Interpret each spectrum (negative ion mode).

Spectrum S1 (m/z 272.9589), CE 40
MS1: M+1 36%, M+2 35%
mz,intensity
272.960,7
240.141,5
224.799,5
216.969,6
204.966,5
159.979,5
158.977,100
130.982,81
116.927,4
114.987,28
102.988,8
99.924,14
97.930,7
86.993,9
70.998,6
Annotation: Reads as inorganic or metal-containing ion. Observed at 1.1 min.

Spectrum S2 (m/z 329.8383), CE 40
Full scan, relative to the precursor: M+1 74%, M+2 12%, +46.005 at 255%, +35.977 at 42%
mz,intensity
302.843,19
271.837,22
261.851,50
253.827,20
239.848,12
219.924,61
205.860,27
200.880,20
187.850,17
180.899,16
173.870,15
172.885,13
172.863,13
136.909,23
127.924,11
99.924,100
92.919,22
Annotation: Reads as inorganic or metal-containing ion. Observed at 1.2 min.

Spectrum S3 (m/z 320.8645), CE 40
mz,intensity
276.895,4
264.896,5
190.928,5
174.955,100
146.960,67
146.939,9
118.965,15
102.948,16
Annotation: Reads as inorganic or metal-containing ion. The spectrum may be mixed. Observed at 1.2 min.

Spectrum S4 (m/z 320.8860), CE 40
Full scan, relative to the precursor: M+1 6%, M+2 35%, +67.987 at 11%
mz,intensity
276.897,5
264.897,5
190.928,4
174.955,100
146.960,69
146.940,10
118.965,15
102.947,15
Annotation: Reads as inorganic or metal-containing ion. Observed at 1.1 min.

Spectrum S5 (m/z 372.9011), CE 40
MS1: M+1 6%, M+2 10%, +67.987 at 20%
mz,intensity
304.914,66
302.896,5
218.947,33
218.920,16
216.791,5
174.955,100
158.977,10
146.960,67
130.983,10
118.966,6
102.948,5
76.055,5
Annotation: Reads as inorganic or metal-containing ion. Observed at 1.1 min.

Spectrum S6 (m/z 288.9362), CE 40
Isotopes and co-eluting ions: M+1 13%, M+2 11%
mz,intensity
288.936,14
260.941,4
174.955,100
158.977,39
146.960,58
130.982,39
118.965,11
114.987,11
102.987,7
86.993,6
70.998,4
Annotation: Reads as inorganic or metal-containing ion. Observed at 1.1 min.

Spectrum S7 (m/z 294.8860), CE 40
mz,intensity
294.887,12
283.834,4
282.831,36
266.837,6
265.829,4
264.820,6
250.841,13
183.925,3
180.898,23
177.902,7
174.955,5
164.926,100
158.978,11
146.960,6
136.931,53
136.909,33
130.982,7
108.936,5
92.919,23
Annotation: Reads as inorganic or metal-containing ion. The spectrum may be mixed. Observed at 1.1 min.

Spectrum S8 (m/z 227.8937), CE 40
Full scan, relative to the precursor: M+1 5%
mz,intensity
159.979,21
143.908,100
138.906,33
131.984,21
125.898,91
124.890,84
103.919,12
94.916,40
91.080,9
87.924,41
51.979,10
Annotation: Reads as inorganic or metal-containing ion. Observed at 1.1 min.

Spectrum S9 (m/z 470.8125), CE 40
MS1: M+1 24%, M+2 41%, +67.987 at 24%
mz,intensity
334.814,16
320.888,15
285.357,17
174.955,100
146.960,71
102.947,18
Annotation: Reads as inorganic or metal-containing ion. This scan alone may not settle the call. Observed at 1.1 min.

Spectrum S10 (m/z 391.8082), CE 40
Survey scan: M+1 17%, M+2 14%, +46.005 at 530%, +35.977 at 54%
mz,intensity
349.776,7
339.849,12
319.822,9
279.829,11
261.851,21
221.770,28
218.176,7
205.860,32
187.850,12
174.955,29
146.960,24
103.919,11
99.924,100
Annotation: Reads as inorganic or metal-containing ion. Observed at 1.1 min.

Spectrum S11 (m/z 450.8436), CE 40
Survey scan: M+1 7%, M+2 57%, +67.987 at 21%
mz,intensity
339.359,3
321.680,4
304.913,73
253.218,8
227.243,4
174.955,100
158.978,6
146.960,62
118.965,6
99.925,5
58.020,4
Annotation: Reads as inorganic or metal-containing ion. Observed at 1.1 min.

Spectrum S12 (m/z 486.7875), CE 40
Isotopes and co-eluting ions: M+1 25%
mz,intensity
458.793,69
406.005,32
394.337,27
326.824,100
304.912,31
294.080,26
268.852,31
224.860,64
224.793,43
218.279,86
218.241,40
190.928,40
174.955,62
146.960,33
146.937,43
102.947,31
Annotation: Reads as inorganic or metal-containing ion. Observed at 1.1 min.

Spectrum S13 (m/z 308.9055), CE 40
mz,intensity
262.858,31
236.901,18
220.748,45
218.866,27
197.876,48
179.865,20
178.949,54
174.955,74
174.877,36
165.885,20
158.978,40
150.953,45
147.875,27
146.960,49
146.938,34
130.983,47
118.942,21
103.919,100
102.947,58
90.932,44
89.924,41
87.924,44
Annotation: Reads as inorganic or metal-containing ion. The spectrum may be mixed. Observed at 1.1 min.

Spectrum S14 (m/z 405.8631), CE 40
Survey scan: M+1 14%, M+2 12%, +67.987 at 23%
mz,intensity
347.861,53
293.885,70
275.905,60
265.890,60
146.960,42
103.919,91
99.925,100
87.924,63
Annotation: Reads as inorganic or metal-containing ion. Observed at 1.1 min.

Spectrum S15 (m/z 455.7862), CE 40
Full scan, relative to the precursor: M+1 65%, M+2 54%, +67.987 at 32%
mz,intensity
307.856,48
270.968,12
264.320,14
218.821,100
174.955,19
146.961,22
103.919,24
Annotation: Reads as inorganic or metal-containing ion. Observed at 1.2 min.

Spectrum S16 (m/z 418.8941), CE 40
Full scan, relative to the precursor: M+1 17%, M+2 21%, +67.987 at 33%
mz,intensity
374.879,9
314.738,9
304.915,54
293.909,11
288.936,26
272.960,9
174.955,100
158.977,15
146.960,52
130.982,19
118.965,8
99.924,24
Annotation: Reads as inorganic or metal-containing ion. Observed at 1.2 min.

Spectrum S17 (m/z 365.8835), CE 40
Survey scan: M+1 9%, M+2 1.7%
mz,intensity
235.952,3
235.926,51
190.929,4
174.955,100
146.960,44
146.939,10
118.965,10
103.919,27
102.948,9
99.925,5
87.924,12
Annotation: Reads as inorganic or metal-containing ion. Observed at 1.1 min.

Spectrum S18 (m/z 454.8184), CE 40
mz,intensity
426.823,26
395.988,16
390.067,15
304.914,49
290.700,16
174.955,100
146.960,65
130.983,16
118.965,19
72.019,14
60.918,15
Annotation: Reads as inorganic or metal-containing ion. The spectrum may be mixed. Observed at 1.1 min.

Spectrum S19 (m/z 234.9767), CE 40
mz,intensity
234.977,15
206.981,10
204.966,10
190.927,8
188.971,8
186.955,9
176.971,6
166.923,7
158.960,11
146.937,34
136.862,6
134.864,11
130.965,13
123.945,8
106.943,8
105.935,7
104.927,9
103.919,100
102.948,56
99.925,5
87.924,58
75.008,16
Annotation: Reads as inorganic or metal-containing ion. The spectrum may be mixed. Observed at 1.1 min.

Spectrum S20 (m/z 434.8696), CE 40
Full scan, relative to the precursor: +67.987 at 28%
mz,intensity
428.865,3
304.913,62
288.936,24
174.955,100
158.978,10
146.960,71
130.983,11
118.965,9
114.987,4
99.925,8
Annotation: Reads as inorganic or metal-containing ion. Observed at 1.1 min.

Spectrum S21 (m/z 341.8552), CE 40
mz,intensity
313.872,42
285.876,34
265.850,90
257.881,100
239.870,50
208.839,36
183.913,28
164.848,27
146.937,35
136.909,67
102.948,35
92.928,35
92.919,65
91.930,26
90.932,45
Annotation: Reads as inorganic or metal-containing ion. The spectrum may be mixed. Observed at 1.1 min.

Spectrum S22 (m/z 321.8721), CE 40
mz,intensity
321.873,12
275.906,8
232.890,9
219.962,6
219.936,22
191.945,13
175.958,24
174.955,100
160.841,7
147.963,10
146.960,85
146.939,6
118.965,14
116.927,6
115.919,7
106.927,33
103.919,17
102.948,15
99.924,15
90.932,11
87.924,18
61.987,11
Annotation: Reads as inorganic or metal-containing ion. The spectrum may be mixed. Observed at 1.2 min.

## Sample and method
Species: Edwardsiella tarda
Mass spectrometer: Agilent 6470A
Preparation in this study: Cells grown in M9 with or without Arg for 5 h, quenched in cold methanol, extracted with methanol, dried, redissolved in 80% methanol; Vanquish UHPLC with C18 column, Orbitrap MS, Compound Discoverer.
Material: Bacterial cells
Strain: ATCC 15947
Treatment: exogenous L-arginine
Time: 5 h
Medium: M9 minimal medium
Dataset: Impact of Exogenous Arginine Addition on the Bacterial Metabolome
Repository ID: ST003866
